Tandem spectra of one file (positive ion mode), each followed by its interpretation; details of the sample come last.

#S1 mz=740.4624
# INTENSE [>33%]
89.0596 [C4H9O2+ (piece *CCOCCO)],133.0859 [C6H13O3+ (piece *CCOCCOCCO)]
# MODERATE [8-33%]
87.0440 [C4H7O2+],177.1121 [C8H17O4+ (piece *CCOCCOCCOCCO)]
# FAINT [<8%]
73.0648,107.0702,117.0908,131.0703 [C6H11O3+],175.0965 [C8H15O4+],221.1382,723.4377
-> Likely HO-PEG16-OH, OCCOCCOCCOCCOCCOCCOCCOCCOCCOCCOCCOCCOCCOCCOCCOCCO (C32H66O17, [M+NH4]+). Confidence 0.84. RT 10.4 min.
Possible structures for C32H66O17 [M+NH4]+ (probability): HO-PEG16-OH, OCCOCCOCCOCCOCCOCCOCCOCCOCCOCCOCCOCCOCCOCCOCCOCCO, p=0.84; other, p=0.16

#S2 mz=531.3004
# INTENSE [>33%]
73.0284 [C3H5O2+],89.0597 [C4H9O2+],133.0859 [C6H13O3+]
# MODERATE [8-33%]
177.1121 [C8H17O4+]
# FAINT [<8%]
87.0441 [C4H7O2+],107.0704,117.0544,131.0704,205.1066 [C9H17O5+]
-> Best ion formula, uncertain: C23H47O13+. Confidence 0.70. RT 10.5 min.
Possible structures for C23H46O13 [M+H]+ (probability): O=C(O)CCOCCOCCOCCOCCOCCOCCOCCOCCOCCOCCO, p=0.11; O=COCCOCCOCCOCCOCCOCCOCCOCCOCCOCCOCCO (in silico), p=0.07; COC(=O)COCCOCCOCCOCCOCCOCCOCCOCCOCCOCCO, p=0.06; other, p=0.76

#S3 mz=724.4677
# INTENSE [>33%]
89.0597 [C4H9O2+],133.0860 [C6H13O3+]
# MODERATE [8-33%]
87.0441 [C4H7O2+],177.1122 [C8H17O4+],724.4683 [precursor]
# FAINT [<8%]
73.0648,107.0704,117.0910,131.0704 [C6H11O3+],175.0966 [C8H15O4+],221.1383 [C10H21O5+],283.1749,679.4095 [C30H63O16+]
-> Best ion formula, uncertain: C32H70NO16+. Confidence 0.59. RT 10.2 min.
Possible structures for C32H66O16 [M+NH4]+ (probability): OCCOCCOCCOCCOCCOCCOCCOCCCCOCCOCCOCCOCCOCCOCCOCCO (in silico), p=0.11; CCOCCOCCOCCOCCOCCOCCOCCOCCOCCOCCOCCOCCOCCOCCOCCO, p=0.04; other, p=0.85

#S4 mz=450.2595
# INTENSE [>33%]
294.1572 [C15H22N2O4+•],418.2334 [C22H32N3O5+],450.2596 [precursor]
# MODERATE [8-33%]
72.0808 [C4H10N+],166.0861 [C9H12NO2+],224.1154 [C11H16N2O3+•],249.1594 [C14H21N2O2+],293.1494 [C15H21N2O4+],319.1652 [C17H23N2O4+],325.1748 [C16H25N2O5+]
# FAINT [<8%]
50.0286,86.0964 [C5H12N+],193.0972 [C10H13N2O2+],194.0806,210.1000,247.1439,250.1677,273.1601,275.1379 [C15H19N2O3+],291.1701 [C16H23N2O3+],301.1548 [C17H21N2O3+],307.1654,308.1721,351.1917,372.2258,374.2421,400.2228 [C22H30N3O4+],432.2485 [C23H34N3O5+]
-> Best ion formula, uncertain: C23H36N3O6+. Confidence 0.79. RT 10.4 min.

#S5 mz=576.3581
# INTENSE [>33%]
73.0285 [C3H5O2+],89.0597 [C4H9O2+],133.0860 [C6H13O3+],576.3613 [precursor]
# MODERATE [8-33%]
87.0439 [C4H7O2+],177.1123 [C8H17O4+],205.1063 [C9H17O5+],531.3013 [C23H47O13+]
# FAINT [<8%]
68.9438,73.0650,117.0552 [C5H9O3+],161.0806 [C7H13O4+],218.7476,239.1480,288.9520,340.8894,503.3072 [C22H47O12+]
-> Best ion formula, uncertain: C25H54NO13+. Confidence 0.73. RT 10.5 min.
Possible structures for C25H50O13 [M+NH4]+ (probability): CCOC(=O)CCOCCOCCOCCOCCOCCOCCOCCOCCOCCOCCO, p=0.24; OCCOCCOCCOCCOCCOCCOCCOCCOCCOCCOCCOCC1CO1, p=0.17; other, p=0.59

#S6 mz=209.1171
# INTENSE [>33%]
131.0855 [C10H11+],149.0962 [C10H13O+],191.1062 [C12H15O2+],209.1165 [precursor]
# MODERATE [8-33%]
71.0492 [C4H7O+],107.0858 [C8H11+],121.0647 [C8H9O+],121.1012 [C9H13+],145.1016 [C11H13+],153.0543 [C8H9O3+],163.1115 [C11H15O+]
# FAINT [<8%]
69.0701 [C5H9+],79.0540 [C6H7+],81.0701 [C6H9+],93.0699 [C7H9+],105.0697 [C8H9+],107.0490 [C7H7O+],121.0837,135.0807 [C9H11O+],139.0752 [C8H11O2+],141.0551 [C7H9O3+],147.1165 [C11H15+],149.0594 [C9H9O2+],151.0753 [C9H11O2+],165.0909 [C10H13O2+],167.0698 [C9H11O3+],173.0953 [C12H13O+],187.1847
-> Tentatively 12-hydroxyjasmonic acid, O=C(O)CC1CCC(=O)C1CC=CCCO or a related isomer (C12H18O4, [M+H-H2O]+). Confidence 0.64. RT 10.4 min.
Possible structures for C12H18O4 [M+H-H2O]+ (probability): 12-hydroxyjasmonic acid, O=C(O)CC1CCC(=O)C1CC=CCCO, p=0.17; 4'-hydroxyjasmonic acid, CC(O)C=CCC1C(=O)CCC1CC(=O)O, p=0.06; other, p=0.77

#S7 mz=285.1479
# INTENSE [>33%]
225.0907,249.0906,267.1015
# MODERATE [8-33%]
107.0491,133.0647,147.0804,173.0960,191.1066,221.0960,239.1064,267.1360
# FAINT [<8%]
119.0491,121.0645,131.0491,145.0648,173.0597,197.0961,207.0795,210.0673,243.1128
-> Likely metal adduct ion. Confidence 0.62. RT 10.6 min.

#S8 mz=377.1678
# INTENSE [>33%]
377.1680 [precursor]
# MODERATE [8-33%]
207.0501 [C8H10NNaO4+•],234.0734 [C10H13NNaO4+],252.0842 [C10H15NNaO5+]
# FAINT [<8%]
92.8703,126.0907 [C7H12NO+],148.0742 [C7H11NNaO+],192.0991 [C9H15NNaO2+],194.1158 [C9H17NNaO2+],206.0426 [C8H9NNaO4+],208.0942 [C9H15NNaO3+],244.0964 [C14H14NO3+],257.1033,259.1423 [C13H20N2NaO2+],296.1330,317.3110,359.1125,359.1565 [C17H24N2NaO5+],360.1183
-> Best ion formula, uncertain: C17H26N2NaO6+. Confidence 0.51. RT 10.4 min.

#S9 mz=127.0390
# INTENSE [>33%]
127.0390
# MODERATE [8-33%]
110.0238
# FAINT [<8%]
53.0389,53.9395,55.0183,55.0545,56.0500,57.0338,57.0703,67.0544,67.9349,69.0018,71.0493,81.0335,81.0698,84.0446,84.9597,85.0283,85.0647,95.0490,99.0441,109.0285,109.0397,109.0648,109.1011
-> Ion formula C6H7O3+; adduct and structure open. RT 10.5 min.

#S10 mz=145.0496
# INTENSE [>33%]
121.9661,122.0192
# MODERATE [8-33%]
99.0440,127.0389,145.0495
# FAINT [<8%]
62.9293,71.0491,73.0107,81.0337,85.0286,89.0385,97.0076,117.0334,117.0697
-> Ion formula C6H9O4+; adduct and structure open. Much of the strong signal is not assigned to this ion. RT 10.4 min.

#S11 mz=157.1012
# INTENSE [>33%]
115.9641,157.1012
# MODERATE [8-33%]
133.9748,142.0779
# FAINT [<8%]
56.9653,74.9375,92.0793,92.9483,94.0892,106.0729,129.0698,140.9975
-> Best ion formula, uncertain: C12H13+. RT 10.4 min.

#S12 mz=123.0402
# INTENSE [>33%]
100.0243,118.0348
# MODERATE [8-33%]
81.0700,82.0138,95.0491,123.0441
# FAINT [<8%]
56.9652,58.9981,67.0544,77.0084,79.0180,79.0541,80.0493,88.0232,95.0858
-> Probably not a sample metabolite as such: magnesium adduct ion, MgC4H7N2O+. Confidence 0.92. RT 10.4 min.

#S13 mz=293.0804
# INTENSE [>33%]
247.0753 [C17H11O2+],265.0858 [C17H13O3+],293.0804 [precursor]
# MODERATE [8-33%]
237.0907 [C16H13O2+],275.0693 [C18H11O3+]
# FAINT [<8%]
81.0697,92.0801,99.0802,126.0908,137.0456,151.0748,159.1169,168.1017,247.0495,275.2004
-> Ion C18H13O4+, likely [M+H]+ of C18H12O4; structure open. Confidence 0.87. RT 10.6 min.
Possible structures for C18H12O4 [M+H]+ (probability): Polyporic acid, O=C1C(O)=C(c2ccccc2)C(=O)C(O)=C1c1ccccc1, p=0.45; Tanshinol A, Cc1coc2c1C(=O)C(=O)c1c-2ccc2c(CO)cccc12, p=0.16; 2,3-dihydroxy-2,3-dihydrochrysene-1,4-dione, O=C1c2ccc3c(ccc4ccccc43)c2C(=O)C(O)C1O, p=0.05; other, p=0.34

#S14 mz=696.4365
# INTENSE [>33%]
89.0597 [C4H9O2+ (piece *CCOCCO)],133.0859 [C6H13O3+ (piece *CCOCCOCCO)]
# MODERATE [8-33%]
87.0441 [C4H7O2+],177.1121 [C8H17O4+ (piece *CCOCCOCCOCCO)]
# FAINT [<8%]
73.0648,107.0703,131.0703 [C6H11O3+],175.0965,221.1383 [C10H21O5+ (piece *CCOCCOCCOCCOCCO)],679.4106 [C30H63O16+]
-> Likely HO-PEG15-OH, OCCOCCOCCOCCOCCOCCOCCOCCOCCOCCOCCOCCOCCOCCOCCO (C30H62O16, [M+NH4]+). Confidence 0.89. RT 10.2 min.
Possible structures for C30H62O16 [M+NH4]+ (probability): HO-PEG15-OH, OCCOCCOCCOCCOCCOCCOCCOCCOCCOCCOCCOCCOCCOCCOCCO, p=0.89; other, p=0.11

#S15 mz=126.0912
# INTENSE [>33%]
84.9597,126.0914 [precursor]
# MODERATE [8-33%]
55.0546 [C4H7+],81.0700 [C6H9+],83.0854 [C6H11+],102.9703,109.0649 [C7H9O+]
# FAINT [<8%]
56.0498,56.9652,70.0652 [C4H8N+],71.9520,79.0544 [C6H7+],80.0496 [C5H6N+],82.0653,84.0444,84.0807 [C5H10N+],96.0445,97.0522,98.0600 [C5H8NO+],98.0965 [C6H12N+],102.9483,108.0807 [C7H10N+],120.9810
-> Ion formula C7H12NO+; adduct and structure open. Class: Organonitrogen compounds. Confidence 1.00. RT 10.4 min.

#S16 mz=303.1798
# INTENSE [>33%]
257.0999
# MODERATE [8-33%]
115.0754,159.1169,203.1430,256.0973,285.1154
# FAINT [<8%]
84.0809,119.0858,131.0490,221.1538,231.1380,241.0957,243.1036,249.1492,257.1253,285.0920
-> Ion formula C15H27O6+; adduct and structure open. This ion alone may not settle the call. Much of the strong signal is not assigned to this ion. RT 10.3 min.

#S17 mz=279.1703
# INTENSE [>33%]
86.0964 [C5H12N+]
# MODERATE [8-33%]
166.0863 [C9H12NO2+]
# FAINT [<8%]
120.0807 [C8H10N+],279.1668
-> Likely H-Leu-Phe-OH, CC(C)CC(N)C(=O)NC(Cc1ccccc1)C(=O)O or a close isomer (C15H22N2O3, [M+H]+). Confidence 0.74. RT 10.5 min.
Possible structures for C15H22N2O3 [M+H]+ (probability): H-Leu-Phe-OH, CC(C)CC(N)C(=O)NC(Cc1ccccc1)C(=O)O, p=0.26; H-Ile-Phe, CCC(C)C(N)C(=O)NC(Cc1ccccc1)C(=O)O, p=0.06; other, p=0.68

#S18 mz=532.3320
# INTENSE [>33%]
73.0285 [C3H5O2+],89.0597 [C4H9O2+],133.0860 [C6H13O3+],177.1120 [C8H17O4+],532.3356 [precursor]
# MODERATE [8-33%]
205.1071 [C9H17O5+],459.2802 [C20H43O11+],487.2752 [C21H43O12+]
# FAINT [<8%]
51.0788,70.9986,87.0445,117.0545 [C5H9O3+],126.0907,131.0696 [C6H11O3+],161.0806 [C7H13O4+],175.0968,188.2263,221.1378 [C10H21O5+],249.1336 [C11H21O6+],283.1751 [C12H27O7+],296.3451,389.1725
-> Best ion formula, uncertain: C23H50NO12+. Confidence 0.59. RT 10.3 min.
Possible structures for C23H46O12 [M+NH4]+ (probability): CCOC(=O)CCOCCOCCOCCOCCOCCOCCOCCOCCOCCO, p=0.18; OCCOCCOCCOCCOCCOCCOCCOCCOCCOCCOCC1CO1, p=0.17; O=CCCOCCOCCOCCOCCOCCOCCOCCOCCOCCOCCO (in silico), p=0.04; other, p=0.61

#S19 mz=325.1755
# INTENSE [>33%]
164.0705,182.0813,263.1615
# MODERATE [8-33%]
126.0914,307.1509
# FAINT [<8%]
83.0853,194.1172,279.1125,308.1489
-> Ion formula C16H25N2O5+; adduct and structure open. This scan alone may not settle the call. RT 10.3 min.

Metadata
Organism: Homo sapiens
Method: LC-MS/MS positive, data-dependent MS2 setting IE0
Material: stool
Treatment: vegan diet
Extract: wet
Data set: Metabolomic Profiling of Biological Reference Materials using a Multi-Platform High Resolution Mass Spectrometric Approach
